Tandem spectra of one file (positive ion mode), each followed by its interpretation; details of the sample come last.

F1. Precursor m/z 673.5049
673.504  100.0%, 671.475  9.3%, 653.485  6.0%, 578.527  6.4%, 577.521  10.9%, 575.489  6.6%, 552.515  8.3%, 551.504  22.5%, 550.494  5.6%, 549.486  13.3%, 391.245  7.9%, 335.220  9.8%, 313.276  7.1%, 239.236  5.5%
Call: Best ion formula, uncertain: C39H70NaO7+. This scan alone may not settle the call. RT = 10.3 min

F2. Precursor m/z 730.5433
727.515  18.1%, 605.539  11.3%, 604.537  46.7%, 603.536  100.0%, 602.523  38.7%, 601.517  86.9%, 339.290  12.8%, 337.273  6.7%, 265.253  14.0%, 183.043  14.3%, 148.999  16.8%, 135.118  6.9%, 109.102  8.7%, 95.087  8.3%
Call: Best ion formula, uncertain: C40H77NO8P+. This scan alone may not settle the call. RT = 10.3 min.
Peak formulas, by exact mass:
  109.102 C8H13+
  135.118 C10H15+
  183.043 C5H12O5P+
  265.253 C18H33O+
  339.290 C21H39O3+
  603.536 C39H71O4+

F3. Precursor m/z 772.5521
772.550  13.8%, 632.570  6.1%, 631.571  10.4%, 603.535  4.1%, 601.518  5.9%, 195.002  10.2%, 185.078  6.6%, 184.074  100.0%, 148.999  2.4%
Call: Likely the lipid PC 34:3;O (C42H78NO9P, [M+H]+). This scan alone may not settle the call. RT = 10.1 min.
Peak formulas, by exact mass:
  184.074 C5H15NO4P+
  631.571 C41H75O4+
  772.550 C42H79NO9P+ precursor

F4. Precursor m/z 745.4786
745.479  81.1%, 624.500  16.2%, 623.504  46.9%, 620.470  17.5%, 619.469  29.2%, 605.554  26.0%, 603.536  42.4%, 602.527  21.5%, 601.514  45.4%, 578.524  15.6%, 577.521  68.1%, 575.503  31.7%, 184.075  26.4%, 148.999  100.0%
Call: C41H71NaO8P+; most likely C41H71O8P as [M+Na]+. No structure assigned. Likely class: Glycerophospholipids. This scan alone may not settle the call. RT = 10.1 min.
Structure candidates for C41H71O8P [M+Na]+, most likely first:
  CCC=CCC=CCC=CCCCCCCCC(=O)OC(COC(=O)CCCCCCCC=CCC=CCCCCC)COP(=O)(O)OCC: 0.30
  something else: 0.70
Peak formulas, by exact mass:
  148.999 C2H7NaO4P+
  184.075 C9H12O4+•
  575.503 C35H68NaO4+
  603.536 C39H71O4+
  623.504 C39H68NaO4+
  745.479 C41H71NaO8P+ precursor

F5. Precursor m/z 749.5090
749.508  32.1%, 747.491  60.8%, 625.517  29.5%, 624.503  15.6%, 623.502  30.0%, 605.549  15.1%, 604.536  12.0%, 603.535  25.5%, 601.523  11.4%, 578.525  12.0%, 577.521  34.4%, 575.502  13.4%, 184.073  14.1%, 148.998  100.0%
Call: C41H75NaO8P+; most likely C41H75O8P as [M+Na]+. No structure assigned. RT = 10.0 min.
Structure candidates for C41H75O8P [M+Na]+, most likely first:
  CCCCCC=CCC=CCCCCCCCC(=O)OC(COC(=O)CCCCCCCC=CCCCCCCCC)COP(=O)(O)OCC: 0.30
  CCC=CCC=CCC=CCCCCCCCCCC(=O)OC(COC(=O)CCCCCCCCCCCCCCC)COP(=O)(O)OCC: 0.17
  something else: 0.53
Peak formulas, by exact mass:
  148.998 C2H7NaO4P+
  184.073 C9H12O4+•
  575.502 C35H68NaO4+
  603.535 C37H72NaO4+
  749.508 C41H75NaO8P+ precursor

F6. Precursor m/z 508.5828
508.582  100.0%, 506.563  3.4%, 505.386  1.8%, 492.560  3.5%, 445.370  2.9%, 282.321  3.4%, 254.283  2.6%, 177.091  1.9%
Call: Ion formula C35H74N+; adduct and structure open. This scan alone may not settle the call. RT = 9.9 min

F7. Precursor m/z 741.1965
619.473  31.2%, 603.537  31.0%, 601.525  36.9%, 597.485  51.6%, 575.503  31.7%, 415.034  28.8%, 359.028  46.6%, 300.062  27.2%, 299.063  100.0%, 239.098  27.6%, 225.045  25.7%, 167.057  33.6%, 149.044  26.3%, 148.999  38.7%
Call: Reads as siloxane background ion. This scan alone may not settle the call. RT = 10.5 min

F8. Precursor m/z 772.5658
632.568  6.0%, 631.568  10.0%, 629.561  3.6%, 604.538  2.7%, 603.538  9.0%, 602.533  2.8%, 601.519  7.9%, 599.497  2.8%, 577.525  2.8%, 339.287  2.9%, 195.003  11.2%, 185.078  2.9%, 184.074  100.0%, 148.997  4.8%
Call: Best ion formula, uncertain: C46H79NO6P+. Likely class: Glycerophospholipids. RT = 10.1 min.
Peak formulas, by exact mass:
  184.074 C5H15NO4P+

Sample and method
Source given for the study: food metagenome
MS platform: maXis
Study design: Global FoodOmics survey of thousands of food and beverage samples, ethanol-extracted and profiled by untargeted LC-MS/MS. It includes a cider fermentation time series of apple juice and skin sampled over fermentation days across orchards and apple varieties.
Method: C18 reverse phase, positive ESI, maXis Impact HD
Extract: ethanol-water
Material: food
Data set: GFOP - Food - Plate1-26;28
